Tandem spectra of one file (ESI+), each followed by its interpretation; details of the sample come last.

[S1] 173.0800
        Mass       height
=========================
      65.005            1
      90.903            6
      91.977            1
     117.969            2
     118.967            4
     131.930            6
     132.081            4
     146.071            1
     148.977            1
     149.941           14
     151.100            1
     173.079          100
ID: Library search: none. Formula: undetermined. By mass alone: 146.071 C8H8N3+. RT = 11.8 min

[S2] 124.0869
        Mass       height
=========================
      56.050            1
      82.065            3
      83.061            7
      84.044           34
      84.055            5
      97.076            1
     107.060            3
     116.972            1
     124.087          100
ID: C6H10N3+; most likely C6H9N3 as [M+H]+. No structure assigned. RT = 11.8 min

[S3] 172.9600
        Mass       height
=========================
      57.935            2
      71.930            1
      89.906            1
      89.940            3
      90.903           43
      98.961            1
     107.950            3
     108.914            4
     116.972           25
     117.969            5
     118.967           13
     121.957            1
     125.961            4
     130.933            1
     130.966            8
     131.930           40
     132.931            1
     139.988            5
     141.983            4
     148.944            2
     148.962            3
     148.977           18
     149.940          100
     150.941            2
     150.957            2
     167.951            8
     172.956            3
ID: Reads as inorganic or metal-containing ion. RT = 11.9 min

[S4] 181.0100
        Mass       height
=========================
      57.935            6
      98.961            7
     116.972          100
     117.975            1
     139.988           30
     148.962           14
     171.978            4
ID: Reads as inorganic or metal-containing ion. RT = 11.7 min

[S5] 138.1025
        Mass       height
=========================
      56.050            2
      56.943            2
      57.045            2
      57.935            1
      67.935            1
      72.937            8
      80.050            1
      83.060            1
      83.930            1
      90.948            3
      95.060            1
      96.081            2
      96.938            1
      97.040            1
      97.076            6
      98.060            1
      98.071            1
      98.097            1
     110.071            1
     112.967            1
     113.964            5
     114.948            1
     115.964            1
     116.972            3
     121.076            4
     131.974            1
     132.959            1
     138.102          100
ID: Ion formula C7H12N3+; adduct and structure open. RT = 11.8 min

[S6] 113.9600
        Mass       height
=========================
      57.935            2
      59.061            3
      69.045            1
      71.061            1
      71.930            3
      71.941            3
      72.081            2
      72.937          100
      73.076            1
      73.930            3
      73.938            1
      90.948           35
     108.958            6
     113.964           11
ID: Reads as inorganic or metal-containing ion. RT = 11.8 min

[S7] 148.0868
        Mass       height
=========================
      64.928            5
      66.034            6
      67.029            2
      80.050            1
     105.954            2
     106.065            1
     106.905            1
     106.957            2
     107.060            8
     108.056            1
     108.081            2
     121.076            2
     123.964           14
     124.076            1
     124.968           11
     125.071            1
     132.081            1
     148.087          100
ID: Ion formula C8H10N3+; adduct and structure open. RT = 11.8 min

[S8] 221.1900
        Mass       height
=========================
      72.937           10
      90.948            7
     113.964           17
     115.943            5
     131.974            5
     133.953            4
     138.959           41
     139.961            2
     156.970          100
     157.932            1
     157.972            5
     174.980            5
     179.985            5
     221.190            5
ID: Reads as inorganic or metal-containing ion. RT = 11.9 min

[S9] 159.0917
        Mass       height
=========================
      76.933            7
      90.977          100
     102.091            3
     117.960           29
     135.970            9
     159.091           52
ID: Reads as inorganic or metal-containing ion. RT = 11.8 min

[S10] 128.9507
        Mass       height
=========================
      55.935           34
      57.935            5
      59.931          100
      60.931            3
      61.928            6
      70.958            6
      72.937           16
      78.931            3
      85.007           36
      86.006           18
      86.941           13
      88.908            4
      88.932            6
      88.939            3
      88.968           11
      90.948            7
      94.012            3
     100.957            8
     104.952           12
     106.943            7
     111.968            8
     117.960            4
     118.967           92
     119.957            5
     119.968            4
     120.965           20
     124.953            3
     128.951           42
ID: Reads as inorganic or metal-containing ion. RT = 11.9 min

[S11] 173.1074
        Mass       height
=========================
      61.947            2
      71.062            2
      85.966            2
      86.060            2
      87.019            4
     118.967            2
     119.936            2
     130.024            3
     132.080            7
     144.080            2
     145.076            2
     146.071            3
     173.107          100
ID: Ion formula probably C11H13N2+. A better scan would help confirm this. RT = 11.7 min

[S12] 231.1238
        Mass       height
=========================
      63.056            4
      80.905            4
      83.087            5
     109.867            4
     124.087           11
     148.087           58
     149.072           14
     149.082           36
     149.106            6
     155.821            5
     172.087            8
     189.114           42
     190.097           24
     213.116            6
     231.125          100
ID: Ion formula C12H15N4O+; adduct and structure open. A better scan would help confirm this. RT = 11.8 min.
Peaks: 231.125 precursor | 190.097 C10H12N3O+ loss of C2H3N | 189.114 C10H13N4+ loss of C2H2O | 172.087 C10H10N3+ loss of C2H5NO | 149.106 C9H13N2+ loss of C3H2N2O | 149.082 C7H9N4+ loss of C5H6O | 149.072 C8H9N2O+ loss of C4H6N2 | 148.087 C8H10N3+ loss of C4H5NO | 124.087 C6H10N3+ loss of C6H5NO

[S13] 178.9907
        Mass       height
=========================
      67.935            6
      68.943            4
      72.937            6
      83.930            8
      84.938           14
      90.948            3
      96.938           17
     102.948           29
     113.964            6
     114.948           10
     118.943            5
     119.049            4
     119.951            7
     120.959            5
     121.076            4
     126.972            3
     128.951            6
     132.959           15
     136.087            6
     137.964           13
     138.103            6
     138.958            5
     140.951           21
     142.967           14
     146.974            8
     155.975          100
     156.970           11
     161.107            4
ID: Reads as inorganic or metal-containing ion. RT = 11.8 min

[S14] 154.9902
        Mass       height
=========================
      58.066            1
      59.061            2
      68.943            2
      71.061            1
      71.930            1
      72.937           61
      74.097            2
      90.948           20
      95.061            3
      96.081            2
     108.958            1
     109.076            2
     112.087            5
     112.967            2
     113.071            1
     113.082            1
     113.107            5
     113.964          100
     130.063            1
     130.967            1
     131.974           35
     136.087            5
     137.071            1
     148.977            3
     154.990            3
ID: Reads as inorganic or metal-containing ion. RT = 11.8 min

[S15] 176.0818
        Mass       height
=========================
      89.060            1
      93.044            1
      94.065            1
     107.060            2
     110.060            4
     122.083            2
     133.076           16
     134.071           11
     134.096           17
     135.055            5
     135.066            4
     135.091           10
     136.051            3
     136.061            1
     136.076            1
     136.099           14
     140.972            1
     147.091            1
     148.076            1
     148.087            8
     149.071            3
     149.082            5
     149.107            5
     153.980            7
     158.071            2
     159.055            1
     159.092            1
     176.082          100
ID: Ion formula C9H10N3O+; adduct and structure open. RT = 11.8 min

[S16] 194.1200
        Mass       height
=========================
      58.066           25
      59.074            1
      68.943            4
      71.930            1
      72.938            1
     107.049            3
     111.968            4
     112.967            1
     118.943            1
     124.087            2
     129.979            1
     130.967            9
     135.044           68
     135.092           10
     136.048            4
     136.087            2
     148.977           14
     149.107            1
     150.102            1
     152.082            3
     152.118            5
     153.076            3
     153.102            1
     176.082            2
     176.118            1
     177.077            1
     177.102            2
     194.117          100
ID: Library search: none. Formula: undetermined. By mass alone: 58.066 C3H8N+. RT = 11.8 min

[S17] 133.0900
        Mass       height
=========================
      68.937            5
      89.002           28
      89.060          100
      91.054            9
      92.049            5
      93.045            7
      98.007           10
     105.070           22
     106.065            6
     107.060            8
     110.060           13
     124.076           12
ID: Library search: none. Formula: undetermined. By mass alone: 106.065 C7H8N+, 105.070 C8H9+, 92.049 C6H6N+, 91.054 C7H7+. RT = 11.7 min

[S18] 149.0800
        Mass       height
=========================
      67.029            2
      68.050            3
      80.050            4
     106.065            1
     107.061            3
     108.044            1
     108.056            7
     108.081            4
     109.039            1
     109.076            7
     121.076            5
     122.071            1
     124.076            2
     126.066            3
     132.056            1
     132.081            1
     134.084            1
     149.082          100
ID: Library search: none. Formula: undetermined. By mass alone: 122.071 C6H8N3+, 106.065 C7H8N+, 80.050 C5H6N+, 68.050 C4H6N+, 67.029 C3H3N2+. RT = 11.7 min

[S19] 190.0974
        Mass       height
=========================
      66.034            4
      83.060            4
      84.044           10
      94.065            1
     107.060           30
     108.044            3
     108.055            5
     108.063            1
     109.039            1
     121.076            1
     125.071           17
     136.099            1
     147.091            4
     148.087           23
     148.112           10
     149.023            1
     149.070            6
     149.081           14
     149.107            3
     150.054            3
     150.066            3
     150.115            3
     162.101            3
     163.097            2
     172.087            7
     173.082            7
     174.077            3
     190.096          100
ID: C10H12N3O+; most likely C10H11N3O as [M+H]+. No structure assigned. RT = 11.8 min.
Peaks: 190.096 precursor | 172.087 C10H10N3+ loss of H2O | 150.066 C7H8N3O+ loss of C3H4 | 149.070 C8H9N2O+ loss of C2H3N | 148.087 C8H10N3+ loss of C2H2O | 147.091 C9H11N2+ loss of HNCO | 125.071 C6H9N2O+ loss of C4H3N | 108.055 C5H6N3+ loss of C5H6O | 108.044 C6H6NO+ loss of C4H6N2 | 107.060 C6H7N2+ loss of C4H5NO | 84.044 C4H6NO+ loss of C6H6N2 | 83.060 C4H7N2+ loss of C6H5NO | 66.034 C4H4N+ loss of C6H8N2O
Candidates for C10H11N3O [M+H]+, with the chance of each: Cc1cc(C)n2c(=O)cc(C)nc2n1 (in silico), p=10% | not listed, p=90%

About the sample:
Organism: Rattus
Acquired on: Q Exactive
Preparation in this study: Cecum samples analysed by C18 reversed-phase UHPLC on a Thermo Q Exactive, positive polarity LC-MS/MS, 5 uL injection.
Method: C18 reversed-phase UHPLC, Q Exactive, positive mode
Material: cecum
Dataset: SEED - Rat Cecum
Repository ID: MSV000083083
